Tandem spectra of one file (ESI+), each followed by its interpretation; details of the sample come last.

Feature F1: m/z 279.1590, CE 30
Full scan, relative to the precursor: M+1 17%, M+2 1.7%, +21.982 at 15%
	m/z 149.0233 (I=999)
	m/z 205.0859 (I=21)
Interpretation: Likely formula C16H22O4 ([M+H]+, ion C16H23O4+). Likely class: Benzene and substituted derivatives. Confidence 0.77. Elutes at 11.3 min.
Annotated peaks: m/z 149.0233 C8H5O3+
Ranked candidates for C16H22O4 [M+H]+: Dibutyl phthalate, CCCCOC(=O)c1ccccc1C(=O)OCCCC, p=0.44 | Diisobutyl phthalate, CC(C)COC(=O)c1ccccc1C(=O)OCC(C)C, p=0.10 | Octyl hydrogen phthalate, CCCCCCCCOC(=O)c1ccccc1C(=O)O, p=0.07 | not listed, p=0.39

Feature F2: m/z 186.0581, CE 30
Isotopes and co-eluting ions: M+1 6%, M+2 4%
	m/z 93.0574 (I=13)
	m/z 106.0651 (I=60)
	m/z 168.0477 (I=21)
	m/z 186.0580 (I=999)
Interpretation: Tentative composition C8H12NO2S+. The call may need more than this one scan. Confidence 0.72. Elutes at 11.3 min.
Annotated peaks: m/z 186.0580 precursor | m/z 168.0477 C8H10NOS+ loss of H2O | m/z 106.0651 C7H8N+ loss of CH4O2S | m/z 93.0574 C6H7N+•

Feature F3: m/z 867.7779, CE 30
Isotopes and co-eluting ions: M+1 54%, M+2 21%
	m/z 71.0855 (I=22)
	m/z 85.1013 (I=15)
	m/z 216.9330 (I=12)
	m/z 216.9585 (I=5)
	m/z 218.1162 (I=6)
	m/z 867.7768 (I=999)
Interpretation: Tentative composition C55H104NaO5+. Elutes at 11.3 min.
Annotated peaks: m/z 867.7768 precursor | m/z 85.1013 C6H13+ | m/z 71.0855 C5H11+

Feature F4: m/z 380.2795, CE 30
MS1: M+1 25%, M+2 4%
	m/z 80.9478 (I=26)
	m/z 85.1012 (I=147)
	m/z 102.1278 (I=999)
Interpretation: Tentative composition C22H38NO4+. Confidence 0.82. Elutes at 11.3 min.
Annotated peaks: m/z 102.1278 C6H16N+ | m/z 85.1012 C6H13+

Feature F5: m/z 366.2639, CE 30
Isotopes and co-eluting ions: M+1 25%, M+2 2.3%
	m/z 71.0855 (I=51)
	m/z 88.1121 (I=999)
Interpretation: Tentative composition C21H36NO4+. Confidence 0.74. Elutes at 11.3 min.
Annotated peaks: m/z 88.1121 C5H14N+ | m/z 71.0855 C5H11+

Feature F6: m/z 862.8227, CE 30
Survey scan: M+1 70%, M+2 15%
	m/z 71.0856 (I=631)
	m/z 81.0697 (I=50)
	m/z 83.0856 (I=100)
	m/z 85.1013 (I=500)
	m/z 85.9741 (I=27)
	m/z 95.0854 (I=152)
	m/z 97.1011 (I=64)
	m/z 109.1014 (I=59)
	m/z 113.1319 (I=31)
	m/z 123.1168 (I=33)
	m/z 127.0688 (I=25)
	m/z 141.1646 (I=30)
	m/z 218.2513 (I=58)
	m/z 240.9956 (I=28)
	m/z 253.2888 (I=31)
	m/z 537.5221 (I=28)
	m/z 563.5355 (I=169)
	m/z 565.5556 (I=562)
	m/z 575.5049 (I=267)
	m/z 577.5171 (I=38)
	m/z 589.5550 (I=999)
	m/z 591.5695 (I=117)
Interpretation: Tentative composition C55H108NO5+. Elutes at 11.4 min.
Annotated peaks: m/z 591.5695 C39H75O3+ | m/z 589.5550 C39H73O3+ | m/z 565.5556 C37H73O3+ | m/z 109.1014 C8H13+ | m/z 97.1011 C7H13+ | m/z 95.0854 C7H11+ | m/z 85.1013 C6H13+ | m/z 83.0856 C6H11+ | m/z 81.0697 C6H9+ | m/z 71.0856 C5H11+

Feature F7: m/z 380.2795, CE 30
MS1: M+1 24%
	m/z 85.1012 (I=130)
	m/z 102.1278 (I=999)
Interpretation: Tentative composition C22H38NO4+. Confidence 0.82. Elutes at 11.4 min.
Annotated peaks: m/z 102.1278 C6H16N+ | m/z 85.1012 C6H13+

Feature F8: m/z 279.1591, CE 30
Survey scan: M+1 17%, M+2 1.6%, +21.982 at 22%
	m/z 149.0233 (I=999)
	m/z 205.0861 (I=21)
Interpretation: [M+H]+ of C16H22O4; a weak lead is Dibutyl phthalate, CCCCOC(=O)c1ccccc1C(=O)OCCCC or something close to it. Likely class: Benzene and substituted derivatives. Confidence 0.57. Elutes at 11.4 min.
Annotated peaks: m/z 149.0233 C8H5O3+
Ranked candidates for C16H22O4 [M+H]+: Dibutyl phthalate, CCCCOC(=O)c1ccccc1C(=O)OCCCC, p=0.44 | Diisobutyl phthalate, CC(C)COC(=O)c1ccccc1C(=O)OCC(C)C, p=0.06 | Octyl hydrogen phthalate, CCCCCCCCOC(=O)c1ccccc1C(=O)O, p=0.05 | not listed, p=0.45

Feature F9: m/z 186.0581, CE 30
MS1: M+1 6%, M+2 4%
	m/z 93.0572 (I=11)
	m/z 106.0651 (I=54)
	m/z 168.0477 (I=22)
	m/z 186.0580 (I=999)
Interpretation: Tentative composition C8H12NO2S+. The call may need more than this one scan. Confidence 0.77. Elutes at 11.4 min.
Annotated peaks: m/z 186.0580 precursor | m/z 168.0477 C8H10NOS+ loss of H2O | m/z 106.0651 C7H8N+ loss of CH4O2S | m/z 93.0572 C6H7N+•

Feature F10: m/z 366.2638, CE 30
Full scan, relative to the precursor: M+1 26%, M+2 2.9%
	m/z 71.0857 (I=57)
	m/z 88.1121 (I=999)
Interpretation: Tentative composition C21H36NO4+. Confidence 0.74. Elutes at 11.4 min.
Annotated peaks: m/z 88.1121 C5H14N+ | m/z 71.0857 C5H11+

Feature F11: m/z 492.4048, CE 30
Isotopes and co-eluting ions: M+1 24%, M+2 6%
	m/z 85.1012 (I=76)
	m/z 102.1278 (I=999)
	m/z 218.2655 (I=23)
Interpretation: Tentative composition C30H54NO4+. Confidence 0.72. Elutes at 11.4 min.
Annotated peaks: m/z 102.1278 C6H16N+ | m/z 85.1012 C6H13+

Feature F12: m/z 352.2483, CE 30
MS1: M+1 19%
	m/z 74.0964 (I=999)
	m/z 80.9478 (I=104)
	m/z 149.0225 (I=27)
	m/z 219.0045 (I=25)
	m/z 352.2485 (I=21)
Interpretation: Tentative composition C20H34NO4+. Confidence 0.63. Elutes at 11.4 min.
Annotated peaks: m/z 352.2485 precursor | m/z 74.0964 C4H12N+

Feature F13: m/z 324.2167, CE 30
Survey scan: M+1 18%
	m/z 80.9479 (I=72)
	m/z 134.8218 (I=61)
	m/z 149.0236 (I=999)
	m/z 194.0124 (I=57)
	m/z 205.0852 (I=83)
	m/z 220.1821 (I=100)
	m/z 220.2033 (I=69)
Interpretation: Likely formula C18H26O4 ([M+NH4]+, ion C18H30NO4+). Likely class: Benzene and substituted derivatives. Confidence 0.96. Elutes at 11.4 min.
Annotated peaks: m/z 220.1821 C15H24O+• | m/z 149.0236 C8H5O3+
Ranked candidates for C18H26O4 [M+NH4]+: 1-O-butyl 2-O-hexyl benzene-1,2-dicarboxylate, CCCCCCOC(=O)c1ccccc1C(=O)OCCCC, p=0.12 | not listed, p=0.88

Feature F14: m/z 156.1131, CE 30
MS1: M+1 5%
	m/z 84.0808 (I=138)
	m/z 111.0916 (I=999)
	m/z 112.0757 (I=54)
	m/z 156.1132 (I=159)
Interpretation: Likely formula C7H13N3O ([M+H]+, ion C7H14N3O+). Likely class: Carboxylic acids and derivatives. Confidence 0.71. Elutes at 11.4 min.
Annotated peaks: m/z 156.1132 precursor | m/z 112.0757 C6H10NO+ loss of CH4N2 | m/z 111.0916 C6H11N2+ loss of CH3NO | m/z 84.0808 C5H10N+ loss of C2H4N2O

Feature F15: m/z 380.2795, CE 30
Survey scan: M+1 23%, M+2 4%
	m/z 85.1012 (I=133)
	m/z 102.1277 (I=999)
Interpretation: Tentative composition C22H38NO4+. Confidence 0.82. Elutes at 11.4 min.
Annotated peaks: m/z 102.1277 C6H16N+ | m/z 85.1012 C6H13+

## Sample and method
Organism or sample type: Homo sapiens
Instrument: Thermo Q Exactive HF hybrid Orbitrap
Mass range: lowmz
Method: reversed phase C18, positive mode
Material: iPSC-derived cardiomyocytes
Time: 12 days
Treatment: fatty acid supplementation
Genotype: wild type
Project: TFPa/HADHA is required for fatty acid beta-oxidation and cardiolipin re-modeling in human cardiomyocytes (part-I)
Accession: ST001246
